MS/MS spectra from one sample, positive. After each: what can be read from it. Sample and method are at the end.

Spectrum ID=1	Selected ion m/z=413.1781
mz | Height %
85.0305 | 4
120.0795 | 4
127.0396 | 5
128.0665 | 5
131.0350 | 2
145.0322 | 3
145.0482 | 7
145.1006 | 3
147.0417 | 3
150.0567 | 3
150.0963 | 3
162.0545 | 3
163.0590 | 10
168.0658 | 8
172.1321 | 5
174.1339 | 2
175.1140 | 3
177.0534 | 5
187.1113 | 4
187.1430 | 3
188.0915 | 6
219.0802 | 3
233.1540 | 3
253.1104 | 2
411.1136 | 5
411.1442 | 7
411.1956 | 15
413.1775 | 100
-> Fragments with one fitting formula: 174.1339 C6H16N5O+, 168.0658 C8H10NO3+, 145.1006 C11H13+, 127.0396 C6H7O3+. No formula scored well. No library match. Retention 1.7 min.

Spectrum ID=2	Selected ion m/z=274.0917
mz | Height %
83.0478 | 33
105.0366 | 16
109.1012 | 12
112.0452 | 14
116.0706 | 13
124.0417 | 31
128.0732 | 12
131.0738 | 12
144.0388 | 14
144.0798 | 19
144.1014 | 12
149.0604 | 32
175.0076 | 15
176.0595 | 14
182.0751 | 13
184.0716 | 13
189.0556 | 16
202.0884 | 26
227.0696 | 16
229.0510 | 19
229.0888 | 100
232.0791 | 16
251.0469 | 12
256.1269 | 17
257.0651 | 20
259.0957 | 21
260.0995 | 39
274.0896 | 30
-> Neutral losses: NH3 to 257.0651. Fragments with one fitting formula: 116.0706 C5H10NO2+. No formula scored well. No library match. Retention 0.8 min.

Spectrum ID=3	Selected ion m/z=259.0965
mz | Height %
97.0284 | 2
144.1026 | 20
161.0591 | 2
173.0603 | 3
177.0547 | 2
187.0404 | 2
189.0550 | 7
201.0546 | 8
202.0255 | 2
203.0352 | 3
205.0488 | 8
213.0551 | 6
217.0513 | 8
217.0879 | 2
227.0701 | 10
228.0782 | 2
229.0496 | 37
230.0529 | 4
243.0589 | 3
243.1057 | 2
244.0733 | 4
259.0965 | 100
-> Likely formula C15H14O4 ([M+H]+, ion C15H15O4+). Retention 0.3 min.
Assigned peaks: 97.0284 C5H5O2+ (C10H10O2 lost) | 161.0591 C10H9O2+ (C5H6O2 lost) | 173.0603 C11H9O2+ (C4H6O2 lost) | 177.0547 C10H9O3+ (C5H6O lost) | 189.0550 C11H9O3+ (C4H6O lost) | 201.0546 C12H9O3+ (C3H6O lost) | 205.0488 C11H9O4+ (C4H6 lost) | 213.0551 C13H9O3+ (C2H6O lost) | 227.0701 C14H11O3+ (CH4O lost) | 229.0496 C13H9O4+ (C2H6 lost) | 244.0733 C14H12O4+• | 259.0965 precursor
Ranked candidates for C15H14O4 [M+H]+: Xanthoxyletin, COc1c2c(cc3oc(=O)ccc13)OC(C)(C)C=C2 (0.24) | 5-Methoxyseselin, COc1cc2c(c3oc(=O)ccc13)C=CC(C)(C)O2 (0.07) | something else (0.69)

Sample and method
Source: Citrus sinensis
Instrument: maXis 4G
Study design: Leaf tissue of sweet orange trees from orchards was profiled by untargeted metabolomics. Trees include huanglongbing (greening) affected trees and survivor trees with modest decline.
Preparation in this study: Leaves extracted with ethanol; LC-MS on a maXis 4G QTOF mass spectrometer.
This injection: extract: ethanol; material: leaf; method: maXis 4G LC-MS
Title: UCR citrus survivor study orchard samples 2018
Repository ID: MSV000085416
